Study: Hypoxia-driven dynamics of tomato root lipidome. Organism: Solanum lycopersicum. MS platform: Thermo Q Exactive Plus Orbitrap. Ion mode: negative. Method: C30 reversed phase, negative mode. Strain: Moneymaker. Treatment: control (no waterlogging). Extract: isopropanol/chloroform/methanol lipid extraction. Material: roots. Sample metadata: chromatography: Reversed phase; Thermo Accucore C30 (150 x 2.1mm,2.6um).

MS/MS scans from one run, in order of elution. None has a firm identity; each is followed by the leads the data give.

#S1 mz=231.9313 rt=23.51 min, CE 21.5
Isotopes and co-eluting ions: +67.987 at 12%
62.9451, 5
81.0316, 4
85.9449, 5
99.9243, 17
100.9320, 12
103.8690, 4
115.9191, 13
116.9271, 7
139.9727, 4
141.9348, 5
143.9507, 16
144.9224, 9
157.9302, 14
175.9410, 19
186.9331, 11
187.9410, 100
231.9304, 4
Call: Likely inorganic or metal-containing ion.

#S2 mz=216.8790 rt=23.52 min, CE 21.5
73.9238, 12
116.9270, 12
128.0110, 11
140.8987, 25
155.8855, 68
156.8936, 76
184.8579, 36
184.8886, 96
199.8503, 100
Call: Likely inorganic or metal-containing ion. The spectrum may be mixed.

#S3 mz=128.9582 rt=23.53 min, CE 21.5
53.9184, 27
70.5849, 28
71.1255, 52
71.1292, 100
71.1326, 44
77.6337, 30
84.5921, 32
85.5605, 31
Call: Likely inorganic or metal-containing ion. A better scan would help confirm this. The spectrum may be mixed.

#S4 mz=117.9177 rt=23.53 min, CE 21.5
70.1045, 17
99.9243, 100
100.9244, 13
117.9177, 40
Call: Likely inorganic or metal-containing ion. A better scan would help confirm this. The spectrum may be mixed.

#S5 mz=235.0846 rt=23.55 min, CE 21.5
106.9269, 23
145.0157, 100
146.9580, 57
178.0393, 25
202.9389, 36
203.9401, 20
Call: Likely inorganic or metal-containing ion. A better scan would help confirm this.

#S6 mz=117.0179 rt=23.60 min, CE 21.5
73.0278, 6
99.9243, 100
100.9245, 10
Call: Likely inorganic or metal-containing ion. A better scan would help confirm this. The spectrum may be mixed.

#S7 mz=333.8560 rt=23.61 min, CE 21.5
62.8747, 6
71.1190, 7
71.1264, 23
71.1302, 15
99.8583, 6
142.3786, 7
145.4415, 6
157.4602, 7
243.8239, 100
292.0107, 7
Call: Likely inorganic or metal-containing ion. A better scan would help confirm this.

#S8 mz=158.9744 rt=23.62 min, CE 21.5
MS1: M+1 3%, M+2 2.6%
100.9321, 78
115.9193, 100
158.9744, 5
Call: Likely inorganic or metal-containing ion.
